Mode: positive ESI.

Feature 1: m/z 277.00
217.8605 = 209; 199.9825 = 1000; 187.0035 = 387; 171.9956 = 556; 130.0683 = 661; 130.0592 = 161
Likely inorganic or metal-containing ion. A better scan would help confirm this. RT = 8.5 min

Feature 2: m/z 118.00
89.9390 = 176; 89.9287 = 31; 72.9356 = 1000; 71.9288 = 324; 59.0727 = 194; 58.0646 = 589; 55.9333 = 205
Likely inorganic or metal-containing ion. RT = 8.5 min

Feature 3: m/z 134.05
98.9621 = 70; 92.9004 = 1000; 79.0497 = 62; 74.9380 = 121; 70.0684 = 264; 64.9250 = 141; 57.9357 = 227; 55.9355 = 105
Likely inorganic or metal-containing ion. RT = 8.5 min

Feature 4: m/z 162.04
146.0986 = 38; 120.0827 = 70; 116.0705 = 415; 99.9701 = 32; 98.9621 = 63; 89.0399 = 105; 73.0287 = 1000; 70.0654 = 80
Formula: undetermined. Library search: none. RT = 8.5 min

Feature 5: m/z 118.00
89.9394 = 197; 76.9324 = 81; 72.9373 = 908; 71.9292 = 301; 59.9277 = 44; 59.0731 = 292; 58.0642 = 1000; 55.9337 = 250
Likely inorganic or metal-containing ion. RT = 8.5 min

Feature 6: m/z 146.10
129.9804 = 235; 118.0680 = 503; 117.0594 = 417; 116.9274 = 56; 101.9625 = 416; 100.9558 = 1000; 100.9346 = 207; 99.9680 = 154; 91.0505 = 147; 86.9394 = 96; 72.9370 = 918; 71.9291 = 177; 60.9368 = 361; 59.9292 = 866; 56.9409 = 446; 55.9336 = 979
Likely inorganic or metal-containing ion. RT = 8.5 min

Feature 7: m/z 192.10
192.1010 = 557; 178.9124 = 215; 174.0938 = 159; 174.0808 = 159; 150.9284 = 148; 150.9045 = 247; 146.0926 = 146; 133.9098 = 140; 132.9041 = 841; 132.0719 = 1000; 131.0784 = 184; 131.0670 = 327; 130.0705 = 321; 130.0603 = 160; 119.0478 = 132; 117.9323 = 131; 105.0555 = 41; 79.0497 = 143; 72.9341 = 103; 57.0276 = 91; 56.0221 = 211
Likely inorganic or metal-containing ion. A better scan would help confirm this. RT = 8.5 min

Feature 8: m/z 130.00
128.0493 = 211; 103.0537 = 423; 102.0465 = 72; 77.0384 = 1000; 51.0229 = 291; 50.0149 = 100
Likely inorganic or metal-containing ion. A better scan would help confirm this. RT = 8.5 min

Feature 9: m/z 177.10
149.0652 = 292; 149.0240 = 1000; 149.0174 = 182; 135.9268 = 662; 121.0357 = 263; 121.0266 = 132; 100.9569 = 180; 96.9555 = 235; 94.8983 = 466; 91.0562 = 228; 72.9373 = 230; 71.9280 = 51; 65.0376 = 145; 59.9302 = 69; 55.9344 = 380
Likely inorganic or metal-containing ion. A better scan would help confirm this. RT = 8.5 min

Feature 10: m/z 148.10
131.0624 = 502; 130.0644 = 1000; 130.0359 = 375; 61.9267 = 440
Likely inorganic or metal-containing ion. A better scan would help confirm this. RT = 8.5 min

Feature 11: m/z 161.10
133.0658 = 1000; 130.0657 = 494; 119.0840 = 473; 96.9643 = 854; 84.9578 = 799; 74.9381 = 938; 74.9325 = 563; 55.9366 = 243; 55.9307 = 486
Likely inorganic or metal-containing ion. A better scan would help confirm this. RT = 8.5 min

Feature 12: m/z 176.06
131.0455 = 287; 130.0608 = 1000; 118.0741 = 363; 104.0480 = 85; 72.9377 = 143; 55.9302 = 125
Likely inorganic or metal-containing ion. A better scan would help confirm this. RT = 8.5 min

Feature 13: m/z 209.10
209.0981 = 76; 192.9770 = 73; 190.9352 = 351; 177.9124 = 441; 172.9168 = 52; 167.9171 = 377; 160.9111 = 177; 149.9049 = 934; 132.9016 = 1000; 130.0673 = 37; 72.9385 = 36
Likely inorganic or metal-containing ion. RT = 8.5 min

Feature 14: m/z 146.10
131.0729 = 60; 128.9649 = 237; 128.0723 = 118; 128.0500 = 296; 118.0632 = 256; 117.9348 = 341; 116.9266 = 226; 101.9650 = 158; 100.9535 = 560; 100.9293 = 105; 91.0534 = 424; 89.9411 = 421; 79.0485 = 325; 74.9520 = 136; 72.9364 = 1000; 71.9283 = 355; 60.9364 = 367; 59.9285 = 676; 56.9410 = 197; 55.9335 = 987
Likely inorganic or metal-containing ion. RT = 8.5 min

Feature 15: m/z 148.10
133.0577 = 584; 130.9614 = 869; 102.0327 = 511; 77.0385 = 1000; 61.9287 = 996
Likely inorganic or metal-containing ion. A better scan would help confirm this. RT = 8.5 min

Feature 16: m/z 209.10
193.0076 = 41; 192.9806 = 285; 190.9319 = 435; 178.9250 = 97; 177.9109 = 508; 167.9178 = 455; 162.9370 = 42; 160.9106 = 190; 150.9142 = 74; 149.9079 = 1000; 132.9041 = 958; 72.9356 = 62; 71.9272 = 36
Likely inorganic or metal-containing ion. RT = 8.5 min

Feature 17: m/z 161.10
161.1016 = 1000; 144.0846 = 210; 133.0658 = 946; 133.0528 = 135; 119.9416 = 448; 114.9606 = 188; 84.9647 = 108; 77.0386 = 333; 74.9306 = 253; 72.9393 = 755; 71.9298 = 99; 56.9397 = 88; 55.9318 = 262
Likely inorganic or metal-containing ion. A better scan would help confirm this. RT = 8.5 min

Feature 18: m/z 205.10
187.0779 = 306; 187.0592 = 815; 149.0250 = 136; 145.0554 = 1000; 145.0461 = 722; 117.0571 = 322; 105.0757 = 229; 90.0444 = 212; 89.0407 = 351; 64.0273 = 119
Likely inorganic or metal-containing ion. A better scan would help confirm this. RT = 8.5 min

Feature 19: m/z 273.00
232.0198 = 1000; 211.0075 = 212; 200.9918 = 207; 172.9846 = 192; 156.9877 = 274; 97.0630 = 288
Likely inorganic or metal-containing ion. A better scan would help confirm this. RT = 8.5 min

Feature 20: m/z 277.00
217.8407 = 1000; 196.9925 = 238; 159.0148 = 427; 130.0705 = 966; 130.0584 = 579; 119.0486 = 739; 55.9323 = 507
Likely inorganic or metal-containing ion. A better scan would help confirm this. RT = 8.5 min

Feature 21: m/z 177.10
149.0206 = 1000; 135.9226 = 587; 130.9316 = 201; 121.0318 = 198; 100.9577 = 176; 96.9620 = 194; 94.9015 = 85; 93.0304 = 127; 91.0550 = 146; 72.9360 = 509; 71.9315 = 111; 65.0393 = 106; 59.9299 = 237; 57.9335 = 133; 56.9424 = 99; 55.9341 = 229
Likely inorganic or metal-containing ion. A better scan would help confirm this. RT = 8.5 min

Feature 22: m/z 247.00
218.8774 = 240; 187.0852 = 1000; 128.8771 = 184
Likely inorganic or metal-containing ion. A better scan would help confirm this. RT = 8.5 min

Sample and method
MS platform: ABI Sciex 5600 TripleTOF
Preparation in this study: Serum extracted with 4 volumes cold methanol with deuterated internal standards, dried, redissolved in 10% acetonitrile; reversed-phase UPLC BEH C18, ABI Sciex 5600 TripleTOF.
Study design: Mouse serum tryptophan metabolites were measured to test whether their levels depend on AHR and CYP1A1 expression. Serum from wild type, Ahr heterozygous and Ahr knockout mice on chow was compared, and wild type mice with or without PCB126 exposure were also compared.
Run type: standard
This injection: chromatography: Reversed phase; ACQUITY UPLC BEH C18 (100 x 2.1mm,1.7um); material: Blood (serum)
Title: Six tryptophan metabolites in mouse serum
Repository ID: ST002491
